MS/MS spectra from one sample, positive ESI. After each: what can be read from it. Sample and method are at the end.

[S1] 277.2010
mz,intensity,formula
81.0720,9,
95.0850,9,C7H11+ loss of C7H18O5
111.0461,12,
121.1001,15,
123.0812,5,C8H11O+ loss of C6H18O4
131.0858,7,C10H11+ loss of C4H18O5
135.1166,9,C10H15+ loss of C4H14O5
139.0765,6,
141.1287,5,
149.0968,6,C10H13O+ loss of C4H16O4
161.1308,6,
163.1482,10,C12H19+ loss of C2H10O5
177.1632,33,C13H21+ loss of CH8O5
178.1650,8,
187.1478,11,C14H19+ loss of H10O5
205.1574,33,
206.1674,5,
223.1683,76,C14H23O2+ loss of 3 H2O
224.1753,16,
241.1788,100,C14H25O3+ loss of 2 H2O
242.1805,13,
259.1893,8,C14H27O4+ loss of H2O
Assignment: Ion C14H29O5+, likely [M+H]+ of C14H28O5; structure open. Estimated probability 0.79. Elutes at 3.6 min.

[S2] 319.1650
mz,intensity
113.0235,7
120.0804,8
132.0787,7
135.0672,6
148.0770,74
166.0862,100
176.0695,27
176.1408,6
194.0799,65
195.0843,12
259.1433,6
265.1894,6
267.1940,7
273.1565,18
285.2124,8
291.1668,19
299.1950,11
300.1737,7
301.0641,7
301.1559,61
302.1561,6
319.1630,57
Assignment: Precursor loses H2O to 301.1559. Fragments with one fitting formula: 120.0804 C8H10N+, 113.0235 C5H5O3+. No confident formula. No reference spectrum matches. Elutes at 3.7 min.

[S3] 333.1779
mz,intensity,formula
99.0808,2,C6H11O+
138.0526,2,C5H9NNaO2+ loss of C11H17NO2
144.0841,2,
148.0777,3,
157.0738,3,C8H10N2Na+ loss of C8H16O4
167.1031,2,C5H15N2O4+ loss of C11H11Na
170.0956,2,C12H12N+ loss of C4H14NNaO4
187.1045,2,C6H16N2NaO3+ loss of C10H10O
190.1251,2,
215.1411,2,C13H20NaO+ loss of C3H6N2O3
216.1075,5,
218.1159,4,C11H17NNaO2+ loss of C5H9NO2
229.1237,2,C15H17O2+ loss of CH9N2NaO2
235.1333,2,C14H19O3+ loss of C2H7N2NaO
236.1248,22,C11H19NNaO3+ loss of C5H7NO
237.1267,3,
313.2169,2,
315.2000,2,
317.1390,2,
318.2188,2,
331.2007,2,
333.1783,100,C16H26N2NaO4+ (precursor)
Assignment: Ion formula probably C16H26N2NaO4+. Estimated probability 0.83. Elutes at 3.6 min.

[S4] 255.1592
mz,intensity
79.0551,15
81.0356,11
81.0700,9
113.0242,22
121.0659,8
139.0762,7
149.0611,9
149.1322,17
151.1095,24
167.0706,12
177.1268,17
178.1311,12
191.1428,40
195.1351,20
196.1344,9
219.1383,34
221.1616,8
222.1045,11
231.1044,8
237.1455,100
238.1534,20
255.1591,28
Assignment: Ion formula probably C14H23O4+. Elutes at 3.7 min.

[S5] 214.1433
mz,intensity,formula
87.0778,8,
93.0211,7,
110.0705,6,
116.0714,94,C5H10NO2+ loss of C6H10O
117.0748,14,
125.0732,7,
129.0602,7,
132.9597,11,
133.1005,9,C10H13+ loss of CH7NO3
139.1116,7,C9H15O+ loss of C2H5NO2
141.0443,7,
149.1352,6,
168.1069,7,
170.0979,6,
173.0052,6,
177.0257,7,
190.9813,6,
193.0945,12,
195.1249,7,
201.0960,7,
202.0935,11,
214.1441,100,C11H20NO3+ (precursor)
Assignment: Ion C11H20NO3+, likely [M+H]+ of C11H19NO3; structure open. Estimated probability 0.83. Elutes at 3.7 min.

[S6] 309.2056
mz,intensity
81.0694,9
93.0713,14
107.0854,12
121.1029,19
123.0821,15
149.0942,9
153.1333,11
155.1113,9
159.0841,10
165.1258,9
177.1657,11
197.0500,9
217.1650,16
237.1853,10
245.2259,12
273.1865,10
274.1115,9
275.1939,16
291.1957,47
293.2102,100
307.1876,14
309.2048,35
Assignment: The ion is C18H29O4+. Elutes at 3.8 min.

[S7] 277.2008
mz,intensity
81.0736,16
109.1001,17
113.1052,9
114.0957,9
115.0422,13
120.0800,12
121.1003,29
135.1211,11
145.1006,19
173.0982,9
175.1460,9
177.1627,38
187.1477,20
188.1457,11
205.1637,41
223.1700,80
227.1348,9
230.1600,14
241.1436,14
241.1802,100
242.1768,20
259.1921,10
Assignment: Precursor loses 2 H2O to 241.1802, 3 H2O to 223.1700. Fragments with one fitting formula: 120.0800 C8H10N+. No confident formula. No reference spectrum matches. Elutes at 3.6 min.

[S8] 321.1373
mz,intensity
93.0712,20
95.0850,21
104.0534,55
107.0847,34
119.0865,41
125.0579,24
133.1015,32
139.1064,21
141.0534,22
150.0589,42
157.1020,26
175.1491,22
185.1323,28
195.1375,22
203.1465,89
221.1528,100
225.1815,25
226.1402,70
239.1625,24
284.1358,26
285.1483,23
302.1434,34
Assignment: Fragments with one fitting formula: 157.1020 C12H13+, 133.1015 C10H13+, 119.0865 C9H11+, 95.0850 C7H11+. No confident formula. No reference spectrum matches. Elutes at 3.7 min.

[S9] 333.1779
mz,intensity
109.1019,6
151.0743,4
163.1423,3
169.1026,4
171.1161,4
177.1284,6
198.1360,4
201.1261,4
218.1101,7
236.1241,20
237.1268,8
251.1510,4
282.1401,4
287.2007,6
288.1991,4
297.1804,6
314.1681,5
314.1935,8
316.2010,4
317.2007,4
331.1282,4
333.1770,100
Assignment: Ion formula probably C16H26N2NaO4+. A better scan would help confirm this. Elutes at 3.7 min.

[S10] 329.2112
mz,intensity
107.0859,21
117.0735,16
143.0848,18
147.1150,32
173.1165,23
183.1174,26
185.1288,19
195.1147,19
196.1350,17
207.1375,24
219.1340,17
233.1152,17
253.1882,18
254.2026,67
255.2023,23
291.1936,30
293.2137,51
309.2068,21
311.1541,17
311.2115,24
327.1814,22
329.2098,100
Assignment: The ion is C21H29O3+. Elutes at 3.7 min.

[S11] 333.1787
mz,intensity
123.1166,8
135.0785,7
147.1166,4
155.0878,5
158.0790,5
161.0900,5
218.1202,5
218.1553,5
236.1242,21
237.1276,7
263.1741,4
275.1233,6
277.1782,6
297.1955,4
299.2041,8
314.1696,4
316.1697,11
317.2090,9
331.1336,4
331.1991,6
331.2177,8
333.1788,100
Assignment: Ion formula probably C16H26N2NaO4+. A better scan would help confirm this. Elutes at 3.7 min.

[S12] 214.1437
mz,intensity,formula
99.0815,12,C6H11O+ loss of C5H9NO2
116.0713,100,C5H10NO2+ loss of C6H10O
120.0319,5,
121.0327,6,
132.9684,6,
143.9975,7,
150.9650,6,
152.0887,6,
160.0609,6,
161.0785,7,
168.1110,7,
168.1422,6,
183.0804,7,
184.0921,14,
195.1378,8,
196.1239,9,
196.1484,7,
202.0858,6,
203.0934,10,
211.0297,6,
211.1126,6,
214.1431,85,C11H20NO3+ (precursor)
Assignment: Ion C11H20NO3+, likely [M+H]+ of C11H19NO3; structure open. Class: Carboxylic acids and derivatives. Estimated probability 0.80. Elutes at 3.7 min.
Candidates for C11H19NO3 [M+H]+, with the chance of each: 2-(hexanoylamino)pent-4-enoic acid, C=CCC(NC(=O)CCCCC)C(=O)O (0.10); none of these (0.90)

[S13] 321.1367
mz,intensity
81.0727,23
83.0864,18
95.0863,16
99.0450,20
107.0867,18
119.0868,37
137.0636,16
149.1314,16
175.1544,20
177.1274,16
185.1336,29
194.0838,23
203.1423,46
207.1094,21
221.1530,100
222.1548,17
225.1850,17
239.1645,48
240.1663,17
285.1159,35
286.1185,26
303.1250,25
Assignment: Precursor loses 2 H2O to 285.1159. Fragments with one fitting formula: 99.0450 C5H7O2+, 95.0863 C7H11+, 83.0864 C6H11+. Tentative formulas, best first: C14H25O6S+ (43% of fragment height). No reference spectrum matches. Elutes at 3.8 min.

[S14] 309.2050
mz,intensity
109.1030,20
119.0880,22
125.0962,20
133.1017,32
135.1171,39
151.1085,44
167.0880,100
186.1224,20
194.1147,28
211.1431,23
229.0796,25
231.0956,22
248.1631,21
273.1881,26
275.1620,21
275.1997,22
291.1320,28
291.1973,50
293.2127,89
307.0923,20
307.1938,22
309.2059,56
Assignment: Fragments with one fitting formula: 135.1171 C10H15+, 133.1017 C10H13+, 125.0962 C8H13O+. No confident formula. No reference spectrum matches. Elutes at 3.8 min.

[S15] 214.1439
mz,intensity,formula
81.0722,6,
97.0625,4,
99.0803,9,C6H11O+ loss of C5H9NO2
116.0711,71,C5H10NO2+ loss of C6H10O
117.0705,4,C9H9+ loss of C2H11NO3
132.9561,5,
133.0989,5,
143.9979,4,
150.9703,8,
157.0142,4,
157.0524,4,
158.0571,4,
168.1375,9,C10H18NO+ loss of CH2O2
183.1142,5,
197.1187,6,
199.0673,5,
201.0923,11,
202.0909,9,
209.9877,5,
210.1020,5,
211.1125,4,
214.1428,100,C11H20NO3+ (precursor)
Assignment: Ion C11H20NO3+, likely [M+H]+ of C11H19NO3; structure open. Estimated probability 0.82. Elutes at 3.7 min.

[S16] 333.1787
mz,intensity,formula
143.0707,3,C7H11O3+ loss of C9H15N2NaO
144.1022,3,C7H14NO2+ loss of C9H12NNaO2
146.0653,3,
147.1027,3,C7H15O3+ loss of C9H11N2NaO
157.1083,3,
165.0927,3,
170.0994,6,
183.0807,3,C13H11O+ loss of C3H15N2NaO3
195.1086,3,
210.0958,3,
216.1050,8,
218.1174,7,C13H16NO2+ loss of C3H10NNaO2
236.1276,38,C13H18NO3+ loss of C3H8NNaO
237.1289,7,
273.1451,3,C15H22NaO3+ loss of CH4N2O
273.2057,3,
306.1349,4,
313.2155,3,
317.2224,3,
324.1589,3,
331.1878,3,
333.1774,100,C16H26N2NaO4+ (precursor)
Assignment: Ion formula probably C16H26N2NaO4+. Estimated probability 0.83. Elutes at 3.7 min.

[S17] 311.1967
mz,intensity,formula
168.1388,33,C10H18NO+ loss of C6H9NO3
169.1398,4,
196.1331,100,C11H18NO2+ loss of C5H9NO2
197.1362,18,
213.1210,4,
291.1925,4,
293.2111,4,
309.2074,4,
311.1981,9,C16H27N2O4+ (precursor)
Assignment: Ion C16H27N2O4+, likely [M+H]+ of C16H26N2O4; structure open. Estimated probability 0.82. Elutes at 3.7 min.
Candidates for C16H26N2O4 [M+H]+, with the chance of each: CC(C)(C)CC(=O)N1CCCC1C(=O)N1CCC(C(=O)O)C1 (0.13); CCCCCC(=O)N1CCCC1C(=O)N1CCCC1C(=O)O (in silico) (0.06); none of these (0.81)

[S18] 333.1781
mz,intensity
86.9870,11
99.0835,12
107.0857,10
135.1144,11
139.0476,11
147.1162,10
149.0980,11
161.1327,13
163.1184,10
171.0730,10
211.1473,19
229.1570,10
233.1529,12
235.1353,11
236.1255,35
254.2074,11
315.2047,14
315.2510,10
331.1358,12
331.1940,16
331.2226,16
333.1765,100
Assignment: Ion formula probably C16H26N2NaO4+. Elutes at 3.7 min.

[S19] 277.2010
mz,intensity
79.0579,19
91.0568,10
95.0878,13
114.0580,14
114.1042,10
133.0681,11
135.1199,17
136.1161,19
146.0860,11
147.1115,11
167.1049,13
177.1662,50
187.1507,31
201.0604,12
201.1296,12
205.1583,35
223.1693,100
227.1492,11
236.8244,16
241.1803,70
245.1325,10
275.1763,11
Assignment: Ion formula probably C14H29O5+. Much of the strong signal is not assigned to this ion. Elutes at 3.8 min.

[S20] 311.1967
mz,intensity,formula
81.0702,2,
93.0690,3,
95.0858,2,
109.1000,3,
119.0882,2,
131.0857,2,
137.0967,2,
141.0709,2,
143.0894,2,
168.1388,46,C10H18NO+ loss of C6H9NO3
169.1412,4,
196.1331,100,C11H18NO2+ loss of C5H9NO2
197.1370,15,
213.1232,3,
261.1460,2,
265.2557,2,
275.1973,3,
291.1928,3,
292.1962,3,
293.2130,7,
295.2083,3,
309.2046,6,
Assignment: Ion C16H27N2O4+, likely [M+H]+ of C16H26N2O4; structure open. Estimated probability 0.79. Elutes at 3.6 min.
Candidates for C16H26N2O4 [M+H]+, with the chance of each: CC(C)(C)CC(=O)N1CCCC1C(=O)N1CCC(C(=O)O)C1 (0.13); CCCCCC(=O)N1CCCC1C(=O)N1CCCC1C(=O)O (in silico) (0.06); none of these (0.81)

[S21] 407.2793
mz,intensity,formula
123.0805,10,C8H11O+
145.1011,12,C11H13+
147.1147,9,
149.1330,8,C11H17+
159.1172,13,C12H15+
161.1306,10,
183.1155,10,
185.1336,8,C14H17+
201.1655,10,
203.1441,9,C14H19O+
211.1465,9,
271.1686,8,
335.2336,18,
341.2475,19,C23H33O2+ loss of CH6O3
353.2464,100,C24H33O2+ loss of 3 H2O
354.2474,23,
371.2578,96,C24H35O3+ loss of 2 H2O
372.2595,26,
389.2698,44,C24H37O4+ loss of H2O
390.2710,12,
405.2242,11,
407.2784,12,C24H39O5+ (precursor)
Assignment: [M+H]+ of C24H38O5; a weak lead is 3-Dehydrocholic acid, CC(CCC(=O)O)C1CCC2C3C(O)CC4CC(=O)CCC4(C)C3CC(O)C12C or something close to it. Class: Steroids and steroid derivatives. Estimated probability 0.50. Elutes at 3.8 min.
Candidates for C24H38O5 [M+H]+, with the chance of each: 3-Dehydrocholic acid, CC(CCC(=O)O)C1CCC2C3C(O)CC4CC(=O)CCC4(C)C3CC(O)C12C (0.24); none of these (0.76)

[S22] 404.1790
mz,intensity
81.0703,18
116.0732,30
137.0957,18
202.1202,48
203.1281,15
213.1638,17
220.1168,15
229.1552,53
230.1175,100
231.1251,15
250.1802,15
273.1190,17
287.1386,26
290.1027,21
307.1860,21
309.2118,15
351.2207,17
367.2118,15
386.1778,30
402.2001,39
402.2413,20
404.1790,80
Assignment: Fragments with one fitting formula: 81.0703 C6H9+. No confident formula. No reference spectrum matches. Elutes at 3.6 min.

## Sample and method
Source: Mus musculus
Acquired on: maXis
Preparation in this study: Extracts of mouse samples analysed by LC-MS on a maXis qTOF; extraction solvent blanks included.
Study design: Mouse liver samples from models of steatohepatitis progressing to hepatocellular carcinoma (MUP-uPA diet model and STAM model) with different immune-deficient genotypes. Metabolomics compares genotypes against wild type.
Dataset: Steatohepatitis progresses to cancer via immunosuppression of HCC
